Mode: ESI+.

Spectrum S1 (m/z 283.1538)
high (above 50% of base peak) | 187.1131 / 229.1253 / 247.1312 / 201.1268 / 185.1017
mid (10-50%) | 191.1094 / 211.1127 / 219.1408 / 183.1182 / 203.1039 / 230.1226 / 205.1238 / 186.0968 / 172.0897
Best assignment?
Likely formula C15H22O5 ([M+H]+, ion C15H23O5+). Retention 4.4 min.

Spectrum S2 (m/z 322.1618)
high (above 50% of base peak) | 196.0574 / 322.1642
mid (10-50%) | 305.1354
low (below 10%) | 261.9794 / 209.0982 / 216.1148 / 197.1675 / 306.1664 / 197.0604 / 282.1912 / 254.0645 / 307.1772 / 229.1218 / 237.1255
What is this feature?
Formula candidates: C15H25NNaO5+, score 0.11. Precursor loses NH3 to 305.1354. Retention 3.6 min.

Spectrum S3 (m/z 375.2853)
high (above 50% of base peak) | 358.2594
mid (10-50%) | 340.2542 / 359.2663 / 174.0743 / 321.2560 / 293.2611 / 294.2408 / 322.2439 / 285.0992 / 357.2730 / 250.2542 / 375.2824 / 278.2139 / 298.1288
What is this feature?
Ion formula probably C19H39N2O5+. Retention 5.1 min.

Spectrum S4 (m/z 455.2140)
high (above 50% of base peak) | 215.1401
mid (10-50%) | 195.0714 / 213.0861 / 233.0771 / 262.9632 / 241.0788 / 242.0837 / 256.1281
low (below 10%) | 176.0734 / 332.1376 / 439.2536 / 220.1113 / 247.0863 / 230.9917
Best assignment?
Ion formula probably C20H31N4O8+. This scan alone may not settle the call. Retention 2.2 min.

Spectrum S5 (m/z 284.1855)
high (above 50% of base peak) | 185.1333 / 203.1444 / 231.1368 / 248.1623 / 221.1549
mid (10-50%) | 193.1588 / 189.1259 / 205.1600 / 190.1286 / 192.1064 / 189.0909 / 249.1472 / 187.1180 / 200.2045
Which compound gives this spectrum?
Likely formula C15H22O4 ([M+NH4]+, ion C15H26NO4+). Retention 4.2 min.

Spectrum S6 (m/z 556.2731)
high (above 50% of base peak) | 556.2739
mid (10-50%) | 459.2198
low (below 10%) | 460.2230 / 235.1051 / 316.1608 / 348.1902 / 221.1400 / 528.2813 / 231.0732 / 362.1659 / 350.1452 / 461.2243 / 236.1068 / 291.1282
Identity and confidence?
Ion formula probably C26H39N5NaO7+. Estimated probability 0.54. Retention 3.1 min.
Annotated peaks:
  556.2739 C26H39N5NaO7+ precursor
  528.2813 C25H39N5NaO6+ loss of CO
  459.2198 C21H32N4NaO6+ loss of C5H7NO
  350.1452 C15H20N5O5+
  316.1608 C12H22N5O5+
  235.1051 C10H16N2NaO3+

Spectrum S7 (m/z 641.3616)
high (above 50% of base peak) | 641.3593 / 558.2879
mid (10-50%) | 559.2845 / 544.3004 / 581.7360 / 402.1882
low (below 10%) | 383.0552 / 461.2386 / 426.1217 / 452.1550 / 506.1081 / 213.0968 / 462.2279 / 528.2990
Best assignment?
Likely formula C31H50N6O7 ([M+Na]+, ion C31H50N6NaO7+). This ion alone may not settle the call. Estimated probability 0.78. Retention 3.2 min.
Annotated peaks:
  641.3593 C31H50N6NaO7+ precursor
  558.2879 C26H41N5NaO7+ loss of C5H9N
  462.2279 C28H32NO5+
  402.1882 C20H29NNaO6+
  213.0968 C7H17O7+

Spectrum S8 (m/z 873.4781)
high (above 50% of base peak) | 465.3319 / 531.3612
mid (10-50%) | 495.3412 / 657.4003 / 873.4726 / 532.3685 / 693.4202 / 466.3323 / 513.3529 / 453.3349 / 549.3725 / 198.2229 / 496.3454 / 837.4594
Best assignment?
Precursor loses 2 H2O to 837.4594, C12H20O10 to 549.3725. Retention 5.3 min.

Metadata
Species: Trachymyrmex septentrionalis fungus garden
MS platform: maXis
Method: C18 reversed phase, ESI, maXis Q-TOF
Material: fungus garden
Extract: dichloromethane/methanol
Title: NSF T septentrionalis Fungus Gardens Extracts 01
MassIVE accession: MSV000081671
